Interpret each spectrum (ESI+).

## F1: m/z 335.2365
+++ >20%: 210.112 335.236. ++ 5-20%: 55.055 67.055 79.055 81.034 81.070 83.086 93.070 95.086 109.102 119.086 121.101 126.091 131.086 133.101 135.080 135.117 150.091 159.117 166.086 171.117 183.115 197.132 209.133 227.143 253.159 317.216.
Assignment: Fragments with one fitting formula: 119.086 C9H11+, 93.070 C7H9+, 83.086 C6H11+, 81.070 C6H9+, 81.034 C5H5O+. Retention time: 218 s.

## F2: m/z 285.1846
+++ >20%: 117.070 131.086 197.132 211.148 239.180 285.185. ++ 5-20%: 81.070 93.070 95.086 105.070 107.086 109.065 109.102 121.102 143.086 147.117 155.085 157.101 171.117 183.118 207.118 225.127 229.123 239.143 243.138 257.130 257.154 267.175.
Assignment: Neutral losses: H2O to 267.175, C2H4 to 257.154, CH2O2 to 239.180, C4H8 to 229.123. Fragments with one fitting formula: 131.086 C10H11+, 117.070 C9H9+, 109.102 C8H13+, 107.086 C8H11+, 81.070 C6H9+. Retention time: 218 s.

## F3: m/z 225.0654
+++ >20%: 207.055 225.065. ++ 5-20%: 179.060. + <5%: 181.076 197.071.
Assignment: Neutral losses: H2O to 207.055, CH2O2 to 179.060. [M+H]+ of C13H8N2O2, probably phenazine-1-carboxylic acid, O=C(O)c1cccc2nc3ccccc3nc12. Likely class: Diazanaphthalenes. Retention time: 223 s.
Structure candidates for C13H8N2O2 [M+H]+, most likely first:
- phenazine-1-carboxylic acid, O=C(O)c1cccc2nc3ccccc3nc12 90%
- something else 10%

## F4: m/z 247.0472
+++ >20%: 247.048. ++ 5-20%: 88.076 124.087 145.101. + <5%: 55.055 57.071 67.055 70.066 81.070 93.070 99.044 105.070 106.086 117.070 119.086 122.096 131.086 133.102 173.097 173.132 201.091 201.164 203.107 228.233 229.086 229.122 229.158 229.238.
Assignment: Composition C13H8N2NaO2+; not identified further. This ion alone may not settle the call. Retention time: 225 s.

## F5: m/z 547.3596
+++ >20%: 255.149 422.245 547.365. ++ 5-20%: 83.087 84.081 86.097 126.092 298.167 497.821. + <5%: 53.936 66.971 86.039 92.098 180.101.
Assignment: Fragments with one fitting formula: 126.092 C7H12NO+, 86.097 C5H12N+, 84.081 C5H10N+. Retention time: 232 s.

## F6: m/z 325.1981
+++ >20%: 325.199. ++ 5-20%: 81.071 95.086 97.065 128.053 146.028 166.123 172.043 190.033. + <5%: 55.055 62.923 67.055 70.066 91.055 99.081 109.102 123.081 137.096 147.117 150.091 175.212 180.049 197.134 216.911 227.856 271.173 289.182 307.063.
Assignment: Fragments with one fitting formula: 123.081 C8H11O+, 97.065 C6H9O+, 95.086 C7H11+, 91.055 C7H7+, 81.071 C6H9+. Commonly read as 91.055 (benzyl or tropylium), though other structures fit. Retention time: 234 s.

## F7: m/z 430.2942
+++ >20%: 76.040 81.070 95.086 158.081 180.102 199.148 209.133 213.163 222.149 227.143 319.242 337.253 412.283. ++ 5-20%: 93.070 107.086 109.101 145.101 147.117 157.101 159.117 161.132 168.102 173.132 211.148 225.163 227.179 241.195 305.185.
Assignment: Composition C26H40NO4+; not identified further. Likely class: Steroids and steroid derivatives. Retention time: 234 s.

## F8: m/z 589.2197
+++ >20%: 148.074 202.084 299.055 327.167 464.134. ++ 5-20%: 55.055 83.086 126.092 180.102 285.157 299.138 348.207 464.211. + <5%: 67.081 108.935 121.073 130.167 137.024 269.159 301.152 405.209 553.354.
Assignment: Fragments with one fitting formula: 126.092 C7H12NO+, 83.086 C6H11+. Retention time: 248 s.

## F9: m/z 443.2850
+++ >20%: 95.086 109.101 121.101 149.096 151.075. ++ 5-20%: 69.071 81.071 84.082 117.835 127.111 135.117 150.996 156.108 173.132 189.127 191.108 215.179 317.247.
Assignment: Fragments with one fitting formula: 173.132 C13H17+, 121.101 C9H13+, 109.101 C8H13+, 95.086 C7H11+, 81.071 C6H9+. Retention time: 270 s.

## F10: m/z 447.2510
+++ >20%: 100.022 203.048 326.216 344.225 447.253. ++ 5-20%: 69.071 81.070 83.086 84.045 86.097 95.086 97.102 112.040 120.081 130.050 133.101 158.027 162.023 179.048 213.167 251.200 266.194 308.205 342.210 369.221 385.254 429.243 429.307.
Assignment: Neutral losses: H2O to 429.243. Best ion formula, uncertain: C21H39N2O6S+. Retention time: 272 s.

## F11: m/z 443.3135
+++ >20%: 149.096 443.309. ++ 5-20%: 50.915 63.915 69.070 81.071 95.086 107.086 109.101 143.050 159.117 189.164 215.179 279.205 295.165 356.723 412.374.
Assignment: Fragments with one fitting formula: 149.096 C10H13O+, 109.101 C8H13+, 107.086 C8H11+, 95.086 C7H11+, 69.070 C5H9+. Candidate ion formulas, none certain: C28H43O4+ (56% of fragment height). Retention time: 273 s.

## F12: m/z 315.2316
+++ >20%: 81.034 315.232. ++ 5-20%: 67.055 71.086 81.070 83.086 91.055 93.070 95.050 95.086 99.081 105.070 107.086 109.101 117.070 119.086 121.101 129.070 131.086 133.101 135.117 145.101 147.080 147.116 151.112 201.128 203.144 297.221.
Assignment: Neutral losses: H2O to 297.221. Fragments with one fitting formula: 151.112 C10H15O+, 95.086 C7H11+, 81.070 C6H9+, 81.034 C5H5O+, 67.055 C5H7+. Retention time: 275 s.

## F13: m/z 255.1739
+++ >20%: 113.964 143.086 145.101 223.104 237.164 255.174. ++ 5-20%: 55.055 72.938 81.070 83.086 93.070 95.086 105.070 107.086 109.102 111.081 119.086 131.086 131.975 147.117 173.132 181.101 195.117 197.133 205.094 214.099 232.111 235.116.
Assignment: Neutral losses: H2O to 237.164. Best ion formula, uncertain: C18H23O+. Retention time: 277 s.

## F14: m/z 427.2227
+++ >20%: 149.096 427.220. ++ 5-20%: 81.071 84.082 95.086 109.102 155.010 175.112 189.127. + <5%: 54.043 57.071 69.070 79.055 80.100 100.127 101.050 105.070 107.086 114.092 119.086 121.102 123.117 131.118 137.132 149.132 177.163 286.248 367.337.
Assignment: Fragments with one fitting formula: 149.096 C10H13O+, 109.102 C8H13+, 95.086 C7H11+, 84.082 C5H10N+, 81.071 C6H9+. Candidate ion formulas, none certain: C24H31N2O5+ (87% of fragment height). The first would be C24H30N2O5 as [M+H]+. Retention time: 282 s.

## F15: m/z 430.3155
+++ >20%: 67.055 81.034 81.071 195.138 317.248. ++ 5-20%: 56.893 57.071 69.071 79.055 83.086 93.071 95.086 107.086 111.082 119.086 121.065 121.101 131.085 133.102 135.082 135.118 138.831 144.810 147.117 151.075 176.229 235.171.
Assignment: Likely formula C23H40O6 ([M+NH4]+, ion C23H44NO6+). Retention time: 296 s.

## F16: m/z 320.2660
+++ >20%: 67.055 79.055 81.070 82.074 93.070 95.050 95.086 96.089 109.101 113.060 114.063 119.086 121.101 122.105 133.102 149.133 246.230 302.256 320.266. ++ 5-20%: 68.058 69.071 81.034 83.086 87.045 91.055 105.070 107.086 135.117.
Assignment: Neutral losses: H2O to 302.256. Composition C21H35O2+; not identified further. What was isolated is the M+1 isotope of that ion. Retention time: 300 s.

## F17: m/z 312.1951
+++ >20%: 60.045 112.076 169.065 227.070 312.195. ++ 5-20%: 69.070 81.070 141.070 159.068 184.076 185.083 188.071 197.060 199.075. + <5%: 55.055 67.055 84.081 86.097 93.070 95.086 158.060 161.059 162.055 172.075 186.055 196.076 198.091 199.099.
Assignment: Best ion formula, uncertain: C20H26NO2+. Retention time: 301 s.

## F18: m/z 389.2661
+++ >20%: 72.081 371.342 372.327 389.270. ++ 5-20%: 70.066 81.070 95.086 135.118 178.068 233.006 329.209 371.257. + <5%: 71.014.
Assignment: Neutral losses: H2O to 371.257. Fragments with one fitting formula: 135.118 C10H15+, 95.086 C7H11+, 81.070 C6H9+, 72.081 C4H10N+, 70.066 C4H8N+. Retention time: 303 s.

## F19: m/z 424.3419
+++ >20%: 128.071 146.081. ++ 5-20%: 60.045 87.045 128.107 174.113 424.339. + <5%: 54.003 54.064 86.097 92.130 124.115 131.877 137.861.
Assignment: Best ion formula, uncertain: C25H46NO4+. Retention time: 309 s.

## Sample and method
Source: Homo sapiens
Instrument: Q Exactive
This injection: clinical group: rheumatoid arthritis; time: visit T2; material: feces; treatment: anti-inflammatory diet; extract: methanol-water (1:1); method: C18 reverse phase, ESI positive, Q Exactive
Title: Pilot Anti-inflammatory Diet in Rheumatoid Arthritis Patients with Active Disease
Tags: rheumatoid arthritis, diet
